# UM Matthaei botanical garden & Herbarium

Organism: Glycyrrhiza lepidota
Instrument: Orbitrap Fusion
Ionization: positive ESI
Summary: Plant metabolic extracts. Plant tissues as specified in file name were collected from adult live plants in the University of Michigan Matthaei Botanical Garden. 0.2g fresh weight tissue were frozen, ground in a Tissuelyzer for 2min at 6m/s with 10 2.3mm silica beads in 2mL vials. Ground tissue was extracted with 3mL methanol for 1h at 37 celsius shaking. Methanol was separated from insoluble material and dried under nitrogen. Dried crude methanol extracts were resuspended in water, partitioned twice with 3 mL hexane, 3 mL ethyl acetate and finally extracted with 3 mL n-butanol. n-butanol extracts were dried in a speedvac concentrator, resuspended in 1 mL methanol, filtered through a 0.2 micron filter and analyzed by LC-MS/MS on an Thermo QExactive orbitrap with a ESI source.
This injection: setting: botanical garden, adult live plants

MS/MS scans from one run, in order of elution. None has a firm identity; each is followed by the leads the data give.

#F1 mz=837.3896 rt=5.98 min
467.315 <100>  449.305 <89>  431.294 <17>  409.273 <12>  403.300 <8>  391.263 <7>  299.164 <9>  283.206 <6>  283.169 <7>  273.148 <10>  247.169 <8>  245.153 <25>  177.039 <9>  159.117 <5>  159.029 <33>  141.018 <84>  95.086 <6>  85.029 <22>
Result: [M+H]+ of C42H60O17; a weak lead is CC1(C(=O)O)CC(=O)C2(C)CCC3(C)C(=C2C1)C=CC1C2(C)CCC(OC4OC(C(=O)O)C(O)C(O)C4OC4OC(C(=O)O)C(O)C(O)C4O)C(C)(CO)C2CCC13C or something close to it. Estimated probability 0.50.
Candidates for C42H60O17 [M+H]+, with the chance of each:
- CC1(C(=O)O)CC(=O)C2(C)CCC3(C)C(=C2C1)C=CC1C2(C)CCC(OC4OC(C(=O)O)C(O)C(O)C4OC4OC(C(=O)O)C(O)C(O)C4O)C(C)(CO)C2CCC13C (0.13)
- something else (0.87)

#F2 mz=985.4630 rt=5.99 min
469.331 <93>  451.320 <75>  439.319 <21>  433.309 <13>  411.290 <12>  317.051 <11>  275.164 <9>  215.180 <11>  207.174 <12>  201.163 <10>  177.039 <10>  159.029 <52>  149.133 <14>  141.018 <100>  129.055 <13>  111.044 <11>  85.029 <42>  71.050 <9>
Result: [M+H]+ of C48H72O21; a weak lead is CC1OC(OC2C(OC3C(OC4CCC5(C)C(CCC6(C)C5CC=C5C7CC(C)(C(=O)O)CC(=O)C7(C)CCC56C)C4(C)CO)OC(C(=O)O)C(O)C3O)OC(C(=O)O)C(O)C2O)C(O)C(O)C1O or something close to it. Likely class: Prenol lipids. Estimated probability 0.51.
Candidates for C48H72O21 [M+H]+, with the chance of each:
- CC1OC(OC2C(OC3C(OC4CCC5(C)C(CCC6(C)C5CC=C5C7CC(C)(C(=O)O)CC(=O)C7(C)CCC56C)C4(C)CO)OC(C(=O)O)C(O)C3O)OC(C(=O)O)C(O)C2O)C(O)C(O)C1O (0.22)
- something else (0.78)

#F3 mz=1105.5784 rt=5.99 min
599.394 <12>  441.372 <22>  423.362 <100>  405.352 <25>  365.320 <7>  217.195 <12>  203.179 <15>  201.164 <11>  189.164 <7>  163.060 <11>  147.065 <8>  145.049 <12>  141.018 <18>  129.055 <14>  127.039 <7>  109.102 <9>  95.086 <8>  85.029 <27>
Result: C54H89O23+; most likely C54H88O23 as [M+H]+. No structure assigned. Likely class: Prenol lipids. Estimated probability 0.98.
Candidates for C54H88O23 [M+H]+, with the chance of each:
- Primulic acid, CC1OC(OC2C(OC3CCC4(C)C(CCC5(C)C4CC=C4C6CC(C)(C)CCC6(CO)C(O)CC45C)C3(C)C)OC(C(=O)O)C(OC3OC(COC4OC(CO)C(O)C(O)C4O)C(O)C(O)C3O)C2O)C(O)C(O)C1O (0.26)
- CC1OC(OC2C(OC3OC(CO)C(O)C(O)C3OC3OC(CO)C(O)C(O)C3O)OC(C(=O)OC3CCC4(C)C(CCC5(C)C4CC=C4C6CC(C)(C)CCC6(CO)C(O)CC45C)C3(C)C)C(O)C2O)C(O)C(O)C1O (0.06)
- something else (0.68)

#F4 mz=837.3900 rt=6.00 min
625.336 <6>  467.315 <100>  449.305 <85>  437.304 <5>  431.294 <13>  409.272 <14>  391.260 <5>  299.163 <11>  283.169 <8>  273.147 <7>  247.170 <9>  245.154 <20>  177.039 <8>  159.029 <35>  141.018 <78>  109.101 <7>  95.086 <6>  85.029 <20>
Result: [M+H]+ of C42H60O17; a weak lead is CC1(C(=O)O)CC(=O)C2(C)CCC3(C)C(=C2C1)C=CC1C2(C)CCC(OC4OC(C(=O)O)C(O)C(O)C4OC4OC(C(=O)O)C(O)C(O)C4O)C(C)(CO)C2CCC13C or something close to it. Estimated probability 0.50.
Candidates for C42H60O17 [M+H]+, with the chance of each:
- CC1(C(=O)O)CC(=O)C2(C)CCC3(C)C(=C2C1)C=CC1C2(C)CCC(OC4OC(C(=O)O)C(O)C(O)C4OC4OC(C(=O)O)C(O)C(O)C4O)C(C)(CO)C2CCC13C (0.13)
- something else (0.87)

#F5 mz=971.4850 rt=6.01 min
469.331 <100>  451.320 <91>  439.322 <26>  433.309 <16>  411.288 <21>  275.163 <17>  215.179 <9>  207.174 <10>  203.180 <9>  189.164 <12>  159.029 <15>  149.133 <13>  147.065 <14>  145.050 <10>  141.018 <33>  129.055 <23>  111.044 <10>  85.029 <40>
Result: [M+H]+ of C48H74O20; a weak lead is CC1OC(OC2C(OC3C(OC4CCC5(C)C(CCC6(C)C5CC=C5C7CC(C)(C(=O)O)CC(=O)C7(C)CCC56C)C4(C)CO)OC(C(=O)O)C(O)C3O)OC(CO)C(O)C2O)C(O)C(O)C1O or something close to it. Estimated probability 0.51.

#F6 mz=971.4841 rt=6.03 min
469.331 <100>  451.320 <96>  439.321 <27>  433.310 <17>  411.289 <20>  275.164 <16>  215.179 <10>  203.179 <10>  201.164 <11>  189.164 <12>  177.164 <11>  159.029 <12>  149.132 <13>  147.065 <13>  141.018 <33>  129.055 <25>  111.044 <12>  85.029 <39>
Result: [M+H]+ of C48H74O20; a weak lead is CC1OC(OC2C(OC3C(OC4CCC5(C)C(CCC6(C)C5CC=C5C7CC(C)(C(=O)O)CC(=O)C7(C)CCC56C)C4(C)CO)OC(C(=O)O)C(O)C3O)OC(CO)C(O)C2O)C(O)C(O)C1O or something close to it. Estimated probability 0.51.

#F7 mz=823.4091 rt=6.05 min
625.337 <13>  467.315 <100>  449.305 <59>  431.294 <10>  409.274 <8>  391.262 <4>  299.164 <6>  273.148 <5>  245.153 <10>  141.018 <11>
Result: C42H63O16+; most likely C42H62O16 as [M+H]+. No structure assigned. Estimated probability 0.82.
Candidates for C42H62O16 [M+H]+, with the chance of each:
- CC1(C(=O)O)CC(=O)C2(C)CCC3(C)C(=C2C1)C=CC1C2(C)CCC(OC4OC(C(=O)O)C(O)C(O)C4OC4OC(CO)C(O)C(O)C4O)C(C)(CO)C2CCC13C (in silico) (0.13)
- something else (0.87)

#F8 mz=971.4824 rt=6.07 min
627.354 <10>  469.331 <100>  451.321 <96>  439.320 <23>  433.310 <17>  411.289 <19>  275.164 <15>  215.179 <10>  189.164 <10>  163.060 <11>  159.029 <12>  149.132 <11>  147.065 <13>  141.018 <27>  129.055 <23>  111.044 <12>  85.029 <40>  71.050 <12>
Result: [M+H]+ of C48H74O20; a weak lead is CC1OC(OC2C(OC3C(OC4CCC5(C)C(CCC6(C)C5CC=C5C7CC(C)(C(=O)O)CC(=O)C7(C)CCC56C)C4(C)CO)OC(C(=O)O)C(O)C3O)OC(CO)C(O)C2O)C(O)C(O)C1O or something close to it. Estimated probability 0.51.

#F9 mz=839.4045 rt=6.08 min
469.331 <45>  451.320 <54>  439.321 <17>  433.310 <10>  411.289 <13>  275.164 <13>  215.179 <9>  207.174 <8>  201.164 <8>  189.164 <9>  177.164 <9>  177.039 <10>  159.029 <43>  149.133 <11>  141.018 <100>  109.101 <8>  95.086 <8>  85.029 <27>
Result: [M+H]+ of C42H62O17; a weak lead is CC1(C(=O)O)CC(=O)C2(C)CCC3(C)C(=CCC4C5(C)CCC(OC6OC(C(=O)O)C(O)C(O)C6OC6OC(C(=O)O)C(O)C(O)C6O)C(C)(CO)C5CCC43C)C2C1 or something close to it. Likely class: Prenol lipids. Estimated probability 0.51.
Candidates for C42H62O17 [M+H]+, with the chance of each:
- CC1(C(=O)O)CC(=O)C2(C)CCC3(C)C(=CCC4C5(C)CCC(OC6OC(C(=O)O)C(O)C(O)C6OC6OC(C(=O)O)C(O)C(O)C6O)C(C)(CO)C5CCC43C)C2C1 (0.33)
- something else (0.67)

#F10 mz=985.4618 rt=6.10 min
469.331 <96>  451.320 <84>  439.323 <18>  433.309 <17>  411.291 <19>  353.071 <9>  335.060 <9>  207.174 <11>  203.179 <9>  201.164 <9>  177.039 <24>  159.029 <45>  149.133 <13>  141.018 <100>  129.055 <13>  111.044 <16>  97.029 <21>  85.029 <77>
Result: [M+H]+ of C48H72O21; a weak lead is CC1OC(OC2C(OC3C(OC4CCC5(C)C(CCC6(C)C5CC=C5C7CC(C)(C(=O)O)CC(=O)C7(C)CCC56C)C4(C)CO)OC(C(=O)O)C(O)C3O)OC(C(=O)O)C(O)C2O)C(O)C(O)C1O or something close to it. Likely class: Prenol lipids. Estimated probability 0.51.
Candidates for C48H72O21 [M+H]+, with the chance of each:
- CC1OC(OC2C(OC3C(OC4CCC5(C)C(CCC6(C)C5CC=C5C7CC(C)(C(=O)O)CC(=O)C7(C)CCC56C)C4(C)CO)OC(C(=O)O)C(O)C3O)OC(C(=O)O)C(O)C2O)C(O)C(O)C1O (0.22)
- something else (0.78)

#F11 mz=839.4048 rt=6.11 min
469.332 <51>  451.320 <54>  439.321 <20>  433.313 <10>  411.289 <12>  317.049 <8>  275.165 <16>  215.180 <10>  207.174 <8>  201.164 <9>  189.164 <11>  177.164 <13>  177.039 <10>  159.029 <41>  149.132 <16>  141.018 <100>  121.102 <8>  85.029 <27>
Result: [M+H]+ of C42H62O17; a weak lead is CC1(C(=O)O)CC(=O)C2(C)CCC3(C)C(=CCC4C5(C)CCC(OC6OC(C(=O)O)C(O)C(O)C6OC6OC(C(=O)O)C(O)C(O)C6O)C(C)(CO)C5CCC43C)C2C1 or something close to it. Likely class: Prenol lipids. Estimated probability 0.51.
Candidates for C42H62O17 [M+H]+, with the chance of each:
- CC1(C(=O)O)CC(=O)C2(C)CCC3(C)C(=CCC4C5(C)CCC(OC6OC(C(=O)O)C(O)C(O)C6OC6OC(C(=O)O)C(O)C(O)C6O)C(C)(CO)C5CCC43C)C2C1 (0.33)
- something else (0.67)

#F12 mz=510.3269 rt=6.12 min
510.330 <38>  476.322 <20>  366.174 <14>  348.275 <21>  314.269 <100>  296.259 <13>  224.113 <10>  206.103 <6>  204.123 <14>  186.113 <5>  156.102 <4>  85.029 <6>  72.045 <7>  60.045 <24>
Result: Neutral losses: C6H10O5 to 348.275. Ion formula probably C24H48NO10+. Estimated probability 0.51.

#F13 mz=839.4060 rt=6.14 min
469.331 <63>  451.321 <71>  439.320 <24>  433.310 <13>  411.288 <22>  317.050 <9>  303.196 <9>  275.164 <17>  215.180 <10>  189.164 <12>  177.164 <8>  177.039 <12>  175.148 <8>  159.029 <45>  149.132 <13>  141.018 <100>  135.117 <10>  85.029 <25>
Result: [M+H]+ of C42H62O17; a weak lead is CC1(C(=O)O)CC(=O)C2(C)CCC3(C)C(=CCC4C5(C)CCC(OC6OC(C(=O)O)C(O)C(O)C6OC6OC(C(=O)O)C(O)C(O)C6O)C(C)(CO)C5CCC43C)C2C1 or something close to it. Likely class: Prenol lipids. Estimated probability 0.51.
Candidates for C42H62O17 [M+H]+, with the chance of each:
- CC1(C(=O)O)CC(=O)C2(C)CCC3(C)C(=CCC4C5(C)CCC(OC6OC(C(=O)O)C(O)C(O)C6OC6OC(C(=O)O)C(O)C(O)C6O)C(C)(CO)C5CCC43C)C2C1 (0.33)
- something else (0.67)

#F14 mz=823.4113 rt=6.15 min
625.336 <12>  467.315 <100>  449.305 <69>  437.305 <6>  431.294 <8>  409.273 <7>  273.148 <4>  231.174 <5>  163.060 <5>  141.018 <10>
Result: C42H63O16+; most likely C42H62O16 as [M+H]+. No structure assigned. Estimated probability 0.82.
Candidates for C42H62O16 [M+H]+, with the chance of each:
- CC1(C(=O)O)CC(=O)C2(C)CCC3(C)C(=C2C1)C=CC1C2(C)CCC(OC4OC(C(=O)O)C(O)C(O)C4OC4OC(CO)C(O)C(O)C4O)C(C)(CO)C2CCC13C (in silico) (0.13)
- something else (0.87)

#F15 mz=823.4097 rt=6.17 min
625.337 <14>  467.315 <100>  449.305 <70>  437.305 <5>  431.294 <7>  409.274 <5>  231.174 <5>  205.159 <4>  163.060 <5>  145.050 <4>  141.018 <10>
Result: C42H63O16+; most likely C42H62O16 as [M+H]+. No structure assigned. Estimated probability 0.82.
Candidates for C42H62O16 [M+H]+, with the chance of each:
- CC1(C(=O)O)CC(=O)C2(C)CCC3(C)C(=C2C1)C=CC1C2(C)CCC(OC4OC(C(=O)O)C(O)C(O)C4OC4OC(CO)C(O)C(O)C4O)C(C)(CO)C2CCC13C (in silico) (0.13)
- something else (0.87)
